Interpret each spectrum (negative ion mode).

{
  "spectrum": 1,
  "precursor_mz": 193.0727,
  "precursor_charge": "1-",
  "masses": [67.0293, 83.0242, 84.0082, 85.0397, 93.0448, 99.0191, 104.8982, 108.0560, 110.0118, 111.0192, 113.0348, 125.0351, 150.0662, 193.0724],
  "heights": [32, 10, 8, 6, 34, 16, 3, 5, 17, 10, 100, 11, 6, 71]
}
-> [M-H]- of C8H10N4O2; a weak lead is Cyclo(-Gly-His), O=C1CNC(=O)C(Cc2cnc[nH]2)N1 or something close to it. Likely class: Carboxylic acids and derivatives. Estimated probability 0.65. Elutes at 2.4 min. Collision energy 57.
Peak assignments: 67.0293: C3H3N2-; 83.0242: C3H3N2O-; 84.0082: C3H2NO2-; 85.0397: C3H5N2O-; 93.0448: C5H5N2-; 99.0191: C3H3N2O2-; 108.0560: C5H6N3-; 111.0192: C4H3N2O2-; 113.0348: C4H5N2O2-; 125.0351: C5H5N2O2-; 150.0662: C7H8N3O-; 193.0724: C8H9N4O2- precursor
Candidates for C8H10N4O2 [M-H]-, with the chance of each: Cyclo(-Gly-His), O=C1CNC(=O)C(Cc2cnc[nH]2)N1, p=65%; other, p=35%

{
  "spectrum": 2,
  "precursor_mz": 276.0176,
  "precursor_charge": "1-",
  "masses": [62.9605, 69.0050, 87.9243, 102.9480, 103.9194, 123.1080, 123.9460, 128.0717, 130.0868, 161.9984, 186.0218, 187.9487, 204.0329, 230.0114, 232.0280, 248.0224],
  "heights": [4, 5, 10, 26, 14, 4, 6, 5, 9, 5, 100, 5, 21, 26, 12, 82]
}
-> Tentative composition C9H10NO7S-. Estimated probability 0.67. Elutes at 2.4 min. Collision energy 57.
Peak assignments: 128.0717: C6H10NO2-; 186.0218: C7H8NO3S-; 204.0329: C7H10NO4S-; 230.0114: C8H8NO5S-; 232.0280: C8H10NO5S-; 248.0224: C8H10NO6S-

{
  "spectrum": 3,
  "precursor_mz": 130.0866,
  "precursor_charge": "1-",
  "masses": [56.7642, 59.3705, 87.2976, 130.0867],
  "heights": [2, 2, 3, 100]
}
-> Composition C6H12NO2-; not identified further. May be an in-source fragment. Elutes at 2.4 min. Collision energy 57.

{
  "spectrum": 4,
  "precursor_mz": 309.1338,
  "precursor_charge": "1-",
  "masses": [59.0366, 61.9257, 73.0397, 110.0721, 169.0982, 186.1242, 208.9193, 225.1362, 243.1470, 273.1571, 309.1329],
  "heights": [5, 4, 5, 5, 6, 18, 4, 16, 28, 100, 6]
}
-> Ion C11H22ClN4O4-, likely [M+Cl]- of C11H22N4O4; structure open. Estimated probability 0.71. Elutes at 2.4 min. Collision energy 57.
Peak assignments: 73.0397: C2H5N2O-; 110.0721: C5H8N3-; 169.0982: C8H13N2O2-; 186.1242: C8H16N3O2-; 273.1571: C11H21N4O4-; 309.1329: C11H22ClN4O4- precursor
Candidates for C11H22N4O4 [M+Cl]-, with the chance of each: CC(C)CC(NC(=O)C(N)CO)C(=O)NCC(N)=O, p=15%; CCC(C)C(NC(=O)C(N)CO)C(=O)NCC(N)=O (in silico), p=6%; other, p=79%

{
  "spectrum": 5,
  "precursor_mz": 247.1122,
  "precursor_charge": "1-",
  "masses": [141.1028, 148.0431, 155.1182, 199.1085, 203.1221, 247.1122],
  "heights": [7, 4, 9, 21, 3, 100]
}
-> Likely CSCCC(NC(=O)C(N)C(C)C)C(=O)O or a close isomer (C10H20N2O3S, [M-H]-). Likely class: Carboxylic acids and derivatives. Estimated probability 0.84. Elutes at 2.4 min. Collision energy 57.
Peak assignments: 141.1028: C7H13N2O-; 148.0431: C5H10NO2S-; 155.1182: C8H15N2O-; 199.1085: C9H15N2O3-; 203.1221: C9H19N2OS-; 247.1122: C10H19N2O3S- precursor
Candidates for C10H20N2O3S [M-H]-, with the chance of each: CSCCC(NC(=O)C(N)C(C)C)C(=O)O, p=84%; other, p=16%

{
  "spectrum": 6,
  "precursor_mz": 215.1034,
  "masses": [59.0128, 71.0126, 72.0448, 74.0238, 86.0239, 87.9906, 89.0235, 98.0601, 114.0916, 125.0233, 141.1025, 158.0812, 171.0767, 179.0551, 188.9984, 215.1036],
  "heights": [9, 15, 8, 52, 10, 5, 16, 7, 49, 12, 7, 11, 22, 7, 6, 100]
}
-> Ion C9H15N2O4-, likely [M-H]- of C9H16N2O4; structure open. Likely class: Carboxylic acids and derivatives. Estimated probability 0.87. The spectrum may be mixed. Elutes at 2.4 min. Collision energy 57.
Peak assignments: 59.0128: C2H3O2-; 71.0126: C3H3O2-; 72.0448: C3H6NO-; 74.0238: C2H4NO2-; 86.0239: C3H4NO2-; 89.0235: C3H5O3-; 98.0601: C5H8NO-; 114.0916: C6H12NO-; 125.0233: C6H5O3-; 141.1025: C7H13N2O-; 158.0812: C7H12NO3-; 171.0767: C7H11N2O3-; 215.1036: C9H15N2O4- precursor

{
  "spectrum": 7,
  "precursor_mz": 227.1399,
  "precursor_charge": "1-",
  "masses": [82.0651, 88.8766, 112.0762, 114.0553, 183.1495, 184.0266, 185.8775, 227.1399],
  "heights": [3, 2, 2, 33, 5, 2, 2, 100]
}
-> Likely Leucylproline, CC(C)CC(N)C(=O)N1CCCC1C(=O)O or a close isomer (C11H20N2O3, [M-H]-). Likely class: Carboxylic acids and derivatives. Estimated probability 0.74. Elutes at 2.4 min. Collision energy 57.
Peak assignments: 82.0651: C5H8N-; 112.0762: C6H10NO-; 114.0553: C5H8NO2-; 183.1495: C10H19N2O-; 227.1399: C11H19N2O3- precursor
Candidates for C11H20N2O3 [M-H]-, with the chance of each: Leucylproline, CC(C)CC(N)C(=O)N1CCCC1C(=O)O, p=74%; H-Ile-Pro-OH, CCC(C)C(N)C(=O)N1CCCC1C(=O)O, p=8%; other, p=18%

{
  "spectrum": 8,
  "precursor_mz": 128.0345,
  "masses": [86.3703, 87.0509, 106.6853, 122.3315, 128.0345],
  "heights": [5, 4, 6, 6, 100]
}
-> Tentative composition C5H6NO3-. This scan alone may not settle the call. Elutes at 2.4 min. Collision energy 57.

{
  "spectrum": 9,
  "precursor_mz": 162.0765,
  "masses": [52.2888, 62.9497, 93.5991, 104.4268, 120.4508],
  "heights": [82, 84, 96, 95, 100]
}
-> Tentative composition C6H12NO4-. This ion alone may not settle the call. Some main peaks are unassigned, so the spectrum may be mixed. Elutes at 2.4 min. Collision energy 57.

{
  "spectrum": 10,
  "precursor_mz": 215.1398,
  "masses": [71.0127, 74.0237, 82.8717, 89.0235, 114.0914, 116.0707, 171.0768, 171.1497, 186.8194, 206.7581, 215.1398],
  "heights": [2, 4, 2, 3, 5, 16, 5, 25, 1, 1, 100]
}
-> [M-H]- of C10H20N2O3; a weak lead is Valylvaline, CC(C)C(N)C(=O)NC(C(=O)O)C(C)C or something close to it. Likely class: Carboxylic acids and derivatives. Estimated probability 0.54. The spectrum may be mixed. Elutes at 2.4 min. Collision energy 57.
Peak assignments: 71.0127: C3H3O2-; 74.0237: C2H4NO2-; 89.0235: C3H5O3-; 114.0914: C6H12NO-; 116.0707: C5H10NO2-; 171.0768: C7H11N2O3-; 171.1497: C9H19N2O-; 215.1398: C10H19N2O3- precursor
Candidates for C10H20N2O3 [M-H]-, with the chance of each: Valylvaline, CC(C)C(N)C(=O)NC(C(=O)O)C(C)C, p=54%; 2-(5-aminopentanoylamino)-3-methylbutanoic acid, CC(C)C(NC(=O)CCCCN)C(=O)O, p=8%; 3-methyl-2-[[2-(propan-2-ylamino)acetyl]amino]butanoic acid, CC(C)NCC(=O)NC(C(=O)O)C(C)C, p=3%; other, p=35%

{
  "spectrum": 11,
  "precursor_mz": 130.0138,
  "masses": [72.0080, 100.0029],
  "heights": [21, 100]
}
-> Ion C4H4NO4-, likely [M-H]- of C4H5NO4; structure open. Estimated probability 0.85. The spectrum may be mixed. Elutes at 2.4 min. Collision energy 57.
Peak assignments: 72.0080: C2H2NO2-; 100.0029: C3H2NO3-

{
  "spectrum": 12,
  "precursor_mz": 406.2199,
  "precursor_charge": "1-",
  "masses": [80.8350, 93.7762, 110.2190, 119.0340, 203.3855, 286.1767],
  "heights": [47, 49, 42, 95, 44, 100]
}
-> Tentative composition C15H37NO9P-. Estimated probability 0.81. Elutes at 2.4 min. Collision energy 57.
Peak assignments: 119.0340: C4H7O4-; 286.1767: C11H29NO5P-

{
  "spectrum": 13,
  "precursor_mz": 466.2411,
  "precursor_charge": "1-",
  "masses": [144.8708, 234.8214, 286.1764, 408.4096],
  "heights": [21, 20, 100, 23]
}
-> Tentative composition C17H41NO11P-. This ion alone may not settle the call. Estimated probability 0.78. Elutes at 2.4 min. Collision energy 57.
Peak assignments: 286.1764: C11H29NO5P-

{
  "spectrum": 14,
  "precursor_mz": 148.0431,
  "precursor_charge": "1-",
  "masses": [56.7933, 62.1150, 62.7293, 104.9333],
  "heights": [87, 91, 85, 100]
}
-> Tentative composition C5H10NO2S-. This scan alone may not settle the call. Some main peaks are unassigned, so the spectrum may be mixed. Elutes at 2.4 min. Collision energy 57.

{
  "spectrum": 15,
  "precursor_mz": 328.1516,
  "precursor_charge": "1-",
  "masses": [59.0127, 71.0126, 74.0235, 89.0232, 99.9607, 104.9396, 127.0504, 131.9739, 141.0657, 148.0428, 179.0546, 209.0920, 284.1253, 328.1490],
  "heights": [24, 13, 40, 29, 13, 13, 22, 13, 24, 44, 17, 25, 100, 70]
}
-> Reads as metal adduct ion. Estimated probability 0.56. Elutes at 2.4 min. Collision energy 57.

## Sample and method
Mass spectrometer: Thermo Q Exactive HF hybrid Orbitrap
Study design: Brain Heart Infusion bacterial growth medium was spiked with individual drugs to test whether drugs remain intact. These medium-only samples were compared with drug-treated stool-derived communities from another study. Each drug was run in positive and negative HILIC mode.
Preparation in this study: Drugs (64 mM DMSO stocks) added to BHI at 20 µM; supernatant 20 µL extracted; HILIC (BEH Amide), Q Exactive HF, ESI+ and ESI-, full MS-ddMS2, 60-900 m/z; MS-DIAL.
Medium: Brain Heart Infusion
Treatment: Econazolenitrate
Material: bacterial growth medium
Dose: 20 µM
Run type: medium control
Dataset: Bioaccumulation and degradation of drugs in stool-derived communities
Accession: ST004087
